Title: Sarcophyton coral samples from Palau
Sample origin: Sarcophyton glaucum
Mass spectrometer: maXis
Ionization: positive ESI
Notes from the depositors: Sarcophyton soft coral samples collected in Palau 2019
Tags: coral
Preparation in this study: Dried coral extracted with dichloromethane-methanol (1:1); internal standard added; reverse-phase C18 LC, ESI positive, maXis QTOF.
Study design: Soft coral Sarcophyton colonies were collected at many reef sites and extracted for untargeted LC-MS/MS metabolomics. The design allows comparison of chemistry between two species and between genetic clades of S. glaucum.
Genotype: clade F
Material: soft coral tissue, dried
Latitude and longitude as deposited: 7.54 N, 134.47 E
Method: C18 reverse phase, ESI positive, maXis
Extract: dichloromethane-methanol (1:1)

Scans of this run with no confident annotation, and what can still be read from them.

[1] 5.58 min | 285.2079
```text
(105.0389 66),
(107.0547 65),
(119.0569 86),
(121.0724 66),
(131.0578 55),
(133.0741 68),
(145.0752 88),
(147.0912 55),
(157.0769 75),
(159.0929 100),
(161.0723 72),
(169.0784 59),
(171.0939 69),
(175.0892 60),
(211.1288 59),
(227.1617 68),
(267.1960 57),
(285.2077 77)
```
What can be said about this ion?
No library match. No formula scored well. Precursor loses H2O to 267.1960. Small ions: 147.0912 C9H11N2+.

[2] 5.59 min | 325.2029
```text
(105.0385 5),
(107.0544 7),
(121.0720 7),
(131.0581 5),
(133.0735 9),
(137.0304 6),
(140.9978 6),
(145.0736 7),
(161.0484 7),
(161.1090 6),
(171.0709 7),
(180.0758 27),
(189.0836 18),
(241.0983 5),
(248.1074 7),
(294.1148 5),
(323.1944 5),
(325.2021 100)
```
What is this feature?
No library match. No formula scored well.

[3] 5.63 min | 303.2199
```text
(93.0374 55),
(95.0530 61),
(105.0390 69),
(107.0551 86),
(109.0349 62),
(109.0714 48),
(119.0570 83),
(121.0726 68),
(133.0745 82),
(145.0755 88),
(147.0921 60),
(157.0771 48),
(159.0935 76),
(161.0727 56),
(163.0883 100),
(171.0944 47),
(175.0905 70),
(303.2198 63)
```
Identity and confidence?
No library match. No formula scored well. Small ions: 147.0921 C9H11N2+.

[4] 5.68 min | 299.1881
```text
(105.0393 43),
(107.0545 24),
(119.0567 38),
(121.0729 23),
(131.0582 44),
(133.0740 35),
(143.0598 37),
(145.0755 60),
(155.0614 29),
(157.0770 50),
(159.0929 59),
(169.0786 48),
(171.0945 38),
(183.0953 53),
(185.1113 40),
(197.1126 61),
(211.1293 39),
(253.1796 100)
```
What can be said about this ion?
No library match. No formula scored well. Small ions: 145.0755 C9H9N2+.

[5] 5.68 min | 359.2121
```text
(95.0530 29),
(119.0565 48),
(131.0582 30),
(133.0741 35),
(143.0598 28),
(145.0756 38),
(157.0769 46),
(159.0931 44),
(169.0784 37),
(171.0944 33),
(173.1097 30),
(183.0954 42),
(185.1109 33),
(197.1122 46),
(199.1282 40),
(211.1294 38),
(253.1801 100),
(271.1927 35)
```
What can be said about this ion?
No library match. No formula scored well. Small ions: 145.0756 C9H9N2+, 143.0598 C9H7N2+.

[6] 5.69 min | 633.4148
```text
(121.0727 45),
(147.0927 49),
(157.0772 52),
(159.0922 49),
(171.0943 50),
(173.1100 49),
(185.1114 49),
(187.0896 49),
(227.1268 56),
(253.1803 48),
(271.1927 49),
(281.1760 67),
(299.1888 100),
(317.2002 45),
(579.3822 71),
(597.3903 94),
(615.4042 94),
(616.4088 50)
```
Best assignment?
Best ion formula, uncertain: C40H57O6+. Another ion of the same compound would help confirm this. Much of the strong signal is not assigned to this ion.

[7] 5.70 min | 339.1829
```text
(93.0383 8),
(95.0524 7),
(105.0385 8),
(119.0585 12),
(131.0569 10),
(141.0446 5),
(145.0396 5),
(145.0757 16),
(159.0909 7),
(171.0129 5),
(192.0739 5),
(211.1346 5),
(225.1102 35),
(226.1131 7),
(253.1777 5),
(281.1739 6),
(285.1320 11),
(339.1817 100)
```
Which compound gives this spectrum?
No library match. No formula scored well. Small ions: 145.0757 C9H9N2+, 141.0446 C9H5N2+.

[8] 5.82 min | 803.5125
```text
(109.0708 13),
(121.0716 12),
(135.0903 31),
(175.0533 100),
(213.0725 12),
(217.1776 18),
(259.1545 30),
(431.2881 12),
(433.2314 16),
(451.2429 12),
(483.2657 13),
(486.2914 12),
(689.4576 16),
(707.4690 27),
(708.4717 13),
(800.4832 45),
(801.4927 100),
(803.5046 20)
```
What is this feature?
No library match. No formula scored well.

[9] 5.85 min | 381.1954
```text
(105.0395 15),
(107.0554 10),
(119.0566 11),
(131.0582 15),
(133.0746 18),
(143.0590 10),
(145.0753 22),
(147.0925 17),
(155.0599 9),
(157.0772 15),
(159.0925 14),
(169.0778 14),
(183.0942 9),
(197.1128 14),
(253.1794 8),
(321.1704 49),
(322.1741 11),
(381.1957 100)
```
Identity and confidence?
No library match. No formula scored well.

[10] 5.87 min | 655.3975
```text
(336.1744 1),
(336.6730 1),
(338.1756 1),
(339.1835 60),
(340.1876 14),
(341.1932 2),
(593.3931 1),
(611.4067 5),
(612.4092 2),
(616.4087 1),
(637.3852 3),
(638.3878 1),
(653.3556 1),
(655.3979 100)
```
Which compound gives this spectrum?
C40H56NaO6+; most likely C40H56O6 as [M+Na]+. No structure assigned.

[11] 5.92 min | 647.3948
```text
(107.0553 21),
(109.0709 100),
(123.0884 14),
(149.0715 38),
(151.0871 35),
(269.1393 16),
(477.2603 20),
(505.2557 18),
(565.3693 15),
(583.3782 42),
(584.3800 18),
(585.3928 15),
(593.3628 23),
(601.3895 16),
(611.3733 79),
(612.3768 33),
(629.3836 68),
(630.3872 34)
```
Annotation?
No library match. No formula scored well. Precursor loses H2O to 629.3836, 2 H2O to 611.3733, 3 H2O to 593.3628, CH2O2 + H2O to 583.3782. Small ions: 151.0871 C8H11N2O+.

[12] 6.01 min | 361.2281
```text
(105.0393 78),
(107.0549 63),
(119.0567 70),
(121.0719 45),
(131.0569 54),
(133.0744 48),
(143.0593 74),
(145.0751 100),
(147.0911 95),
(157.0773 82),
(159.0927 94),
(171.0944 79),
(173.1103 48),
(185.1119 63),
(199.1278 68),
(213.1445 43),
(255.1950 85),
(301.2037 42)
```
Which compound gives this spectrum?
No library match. No formula scored well. Small ions: 147.0911 C9H11N2+.

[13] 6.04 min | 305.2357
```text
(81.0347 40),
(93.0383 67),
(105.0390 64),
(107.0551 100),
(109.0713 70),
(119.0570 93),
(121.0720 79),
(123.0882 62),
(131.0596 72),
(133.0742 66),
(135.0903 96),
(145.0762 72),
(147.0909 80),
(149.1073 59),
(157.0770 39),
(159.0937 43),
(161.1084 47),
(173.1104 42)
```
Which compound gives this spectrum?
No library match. No formula scored well. Small ions: 145.0762 C9H9N2+.

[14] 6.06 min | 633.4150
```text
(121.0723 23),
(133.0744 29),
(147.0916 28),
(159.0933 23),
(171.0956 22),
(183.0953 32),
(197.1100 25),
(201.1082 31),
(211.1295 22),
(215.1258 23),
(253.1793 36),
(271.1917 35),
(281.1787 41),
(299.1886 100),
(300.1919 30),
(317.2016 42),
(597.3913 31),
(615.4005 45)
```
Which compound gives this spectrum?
Best ion formula, uncertain: C40H57O6+. Another ion of the same compound would help confirm this. Much of the strong signal is not assigned to this ion.

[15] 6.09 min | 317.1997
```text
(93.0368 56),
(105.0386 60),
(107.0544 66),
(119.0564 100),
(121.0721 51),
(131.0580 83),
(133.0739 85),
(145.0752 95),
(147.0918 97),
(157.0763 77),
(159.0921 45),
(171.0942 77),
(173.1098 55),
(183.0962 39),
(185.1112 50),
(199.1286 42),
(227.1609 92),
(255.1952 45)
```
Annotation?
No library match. No formula scored well. Small ions: 159.0921 C10H11N2+, 157.0763 C10H9N2+, 147.0918 C9H11N2+.

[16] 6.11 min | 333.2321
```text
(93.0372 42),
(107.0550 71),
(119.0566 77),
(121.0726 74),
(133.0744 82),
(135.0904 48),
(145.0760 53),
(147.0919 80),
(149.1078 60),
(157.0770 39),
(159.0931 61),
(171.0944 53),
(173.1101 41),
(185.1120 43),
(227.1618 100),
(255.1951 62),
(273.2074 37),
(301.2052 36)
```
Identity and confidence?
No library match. No formula scored well. Precursor loses CH4O to 301.2052. Small ions: 149.1078 C9H13N2+, 147.0919 C9H11N2+, 145.0760 C9H9N2+.

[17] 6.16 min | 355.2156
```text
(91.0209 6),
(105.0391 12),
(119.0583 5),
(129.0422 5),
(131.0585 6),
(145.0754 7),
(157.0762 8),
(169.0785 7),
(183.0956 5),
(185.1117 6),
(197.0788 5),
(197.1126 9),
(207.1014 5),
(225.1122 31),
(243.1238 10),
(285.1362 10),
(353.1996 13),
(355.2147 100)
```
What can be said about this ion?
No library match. No formula scored well. Small ions: 157.0762 C10H9N2+.

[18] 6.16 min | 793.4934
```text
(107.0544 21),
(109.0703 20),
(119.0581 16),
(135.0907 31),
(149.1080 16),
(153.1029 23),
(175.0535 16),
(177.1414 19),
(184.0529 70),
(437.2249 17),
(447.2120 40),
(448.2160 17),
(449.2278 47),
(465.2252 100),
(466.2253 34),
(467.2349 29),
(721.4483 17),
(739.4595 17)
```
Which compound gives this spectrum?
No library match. No formula scored well. Precursor loses 3 H2O to 739.4595.

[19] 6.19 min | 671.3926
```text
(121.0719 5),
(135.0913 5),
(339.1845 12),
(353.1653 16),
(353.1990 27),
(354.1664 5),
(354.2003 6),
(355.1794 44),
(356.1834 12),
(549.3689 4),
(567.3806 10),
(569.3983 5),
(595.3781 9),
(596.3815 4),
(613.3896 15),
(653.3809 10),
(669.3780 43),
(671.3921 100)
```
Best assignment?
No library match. No formula scored well. Precursor loses H2O to 653.3809. Small ions: 135.0913 C8H11N2+.

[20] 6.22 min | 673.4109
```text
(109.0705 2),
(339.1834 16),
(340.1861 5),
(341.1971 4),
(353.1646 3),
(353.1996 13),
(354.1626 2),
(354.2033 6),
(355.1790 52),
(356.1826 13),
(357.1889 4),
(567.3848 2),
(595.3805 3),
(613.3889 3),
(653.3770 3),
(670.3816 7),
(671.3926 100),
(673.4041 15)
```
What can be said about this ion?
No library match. Candidate ion formulas, none certain: C34H61N2O9S+, score 0.43.

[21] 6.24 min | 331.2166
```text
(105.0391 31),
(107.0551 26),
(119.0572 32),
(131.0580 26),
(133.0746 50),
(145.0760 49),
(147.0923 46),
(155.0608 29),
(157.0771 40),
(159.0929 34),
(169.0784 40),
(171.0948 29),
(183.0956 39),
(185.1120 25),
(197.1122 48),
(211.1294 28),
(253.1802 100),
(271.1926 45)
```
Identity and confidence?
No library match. No formula scored well. Small ions: 155.0608 C10H7N2+, 147.0923 C9H11N2+, 145.0760 C9H9N2+.

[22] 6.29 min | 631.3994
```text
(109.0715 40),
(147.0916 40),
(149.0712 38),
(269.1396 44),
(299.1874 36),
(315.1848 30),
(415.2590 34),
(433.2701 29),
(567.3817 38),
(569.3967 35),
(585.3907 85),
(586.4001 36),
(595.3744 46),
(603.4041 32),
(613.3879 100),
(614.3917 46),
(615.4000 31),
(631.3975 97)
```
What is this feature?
Best ion formula, uncertain: C40H55O6+. Another ion of the same compound would help confirm this.

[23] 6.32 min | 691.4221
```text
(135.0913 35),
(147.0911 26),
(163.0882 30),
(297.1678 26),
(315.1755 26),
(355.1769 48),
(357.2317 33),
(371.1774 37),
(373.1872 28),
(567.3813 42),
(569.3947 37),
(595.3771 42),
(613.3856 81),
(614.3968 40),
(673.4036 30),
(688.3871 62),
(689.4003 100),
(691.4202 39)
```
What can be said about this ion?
Best ion formula, uncertain: C42H59O8+. A better scan would help confirm this.

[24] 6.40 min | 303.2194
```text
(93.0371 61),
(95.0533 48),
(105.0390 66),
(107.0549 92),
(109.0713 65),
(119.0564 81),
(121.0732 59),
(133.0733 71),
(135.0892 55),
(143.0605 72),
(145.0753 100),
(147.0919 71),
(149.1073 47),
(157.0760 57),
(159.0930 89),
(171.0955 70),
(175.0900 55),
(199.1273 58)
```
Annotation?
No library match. No formula scored well. Small ions: 157.0760 C10H9N2+, 149.1073 C9H13N2+, 147.0919 C9H11N2+, 143.0605 C9H7N2+.

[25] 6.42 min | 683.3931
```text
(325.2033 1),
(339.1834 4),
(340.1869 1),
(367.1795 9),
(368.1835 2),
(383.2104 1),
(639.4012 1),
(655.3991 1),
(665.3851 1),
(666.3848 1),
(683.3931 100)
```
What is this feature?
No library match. No formula scored well.
